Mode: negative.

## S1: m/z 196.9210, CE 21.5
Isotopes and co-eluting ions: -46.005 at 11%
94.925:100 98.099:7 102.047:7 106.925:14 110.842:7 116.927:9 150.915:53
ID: Likely inorganic or metal-containing ion. This scan alone may not settle the call. tR 2334 s.

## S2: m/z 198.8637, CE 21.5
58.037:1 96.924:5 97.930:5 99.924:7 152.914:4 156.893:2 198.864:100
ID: Likely inorganic or metal-containing ion. tR 2334 s.

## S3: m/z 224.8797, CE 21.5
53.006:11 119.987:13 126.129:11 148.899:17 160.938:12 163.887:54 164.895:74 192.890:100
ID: Likely inorganic or metal-containing ion. tR 2334 s.

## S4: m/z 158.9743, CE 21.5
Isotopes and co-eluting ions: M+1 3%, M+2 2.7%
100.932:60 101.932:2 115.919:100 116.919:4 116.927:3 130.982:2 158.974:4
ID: Likely inorganic or metal-containing ion. tR 2334 s.

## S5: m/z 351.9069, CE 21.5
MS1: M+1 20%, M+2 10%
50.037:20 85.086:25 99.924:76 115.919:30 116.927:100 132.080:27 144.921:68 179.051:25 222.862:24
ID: Likely inorganic or metal-containing ion. tR 2335 s.

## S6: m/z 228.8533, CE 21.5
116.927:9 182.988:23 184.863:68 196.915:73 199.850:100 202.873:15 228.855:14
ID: Likely inorganic or metal-containing ion. The spectrum may be mixed. tR 2335 s.

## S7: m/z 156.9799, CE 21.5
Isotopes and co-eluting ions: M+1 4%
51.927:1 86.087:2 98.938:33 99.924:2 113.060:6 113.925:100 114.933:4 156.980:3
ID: Likely inorganic or metal-containing ion. tR 2336 s.

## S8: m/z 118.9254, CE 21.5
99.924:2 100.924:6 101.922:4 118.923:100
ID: Likely inorganic or metal-containing ion. The spectrum may be mixed. tR 2336 s.

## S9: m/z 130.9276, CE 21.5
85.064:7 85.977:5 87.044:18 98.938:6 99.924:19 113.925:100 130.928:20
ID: Likely inorganic or metal-containing ion. tR 2336 s.

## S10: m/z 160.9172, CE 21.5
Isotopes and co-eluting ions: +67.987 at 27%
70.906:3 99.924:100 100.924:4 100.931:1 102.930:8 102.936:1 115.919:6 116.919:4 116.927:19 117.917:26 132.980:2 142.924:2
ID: Likely inorganic or metal-containing ion. tR 2336 s.

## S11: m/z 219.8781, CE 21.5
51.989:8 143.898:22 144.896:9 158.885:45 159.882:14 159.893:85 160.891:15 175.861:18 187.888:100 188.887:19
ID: Likely inorganic or metal-containing ion. tR 2337 s.

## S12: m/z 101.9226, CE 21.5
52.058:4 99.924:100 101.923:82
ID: Likely inorganic or metal-containing ion. This scan alone may not settle the call. The spectrum may be mixed. tR 2337 s.

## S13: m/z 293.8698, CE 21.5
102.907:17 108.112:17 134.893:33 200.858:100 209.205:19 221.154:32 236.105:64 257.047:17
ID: Likely inorganic or metal-containing ion. tR 2337 s.

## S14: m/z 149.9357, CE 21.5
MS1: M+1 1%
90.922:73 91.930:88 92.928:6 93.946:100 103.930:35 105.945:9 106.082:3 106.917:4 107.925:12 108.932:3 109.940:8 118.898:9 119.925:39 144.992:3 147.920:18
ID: Likely inorganic or metal-containing ion. tR 2338 s.

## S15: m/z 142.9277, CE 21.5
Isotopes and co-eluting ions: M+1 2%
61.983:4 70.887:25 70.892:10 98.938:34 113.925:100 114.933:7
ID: Likely inorganic or metal-containing ion. This scan alone may not settle the call. tR 2338 s.

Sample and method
Species: Solanum lycopersicum
Mass spectrometer: Thermo Q Exactive Plus Orbitrap
Extract: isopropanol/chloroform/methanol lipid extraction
Strain: Moneymaker
Method: C30 reversed phase, negative mode
Treatment: hypoxia (48 h waterlogging)
Material: roots
Sample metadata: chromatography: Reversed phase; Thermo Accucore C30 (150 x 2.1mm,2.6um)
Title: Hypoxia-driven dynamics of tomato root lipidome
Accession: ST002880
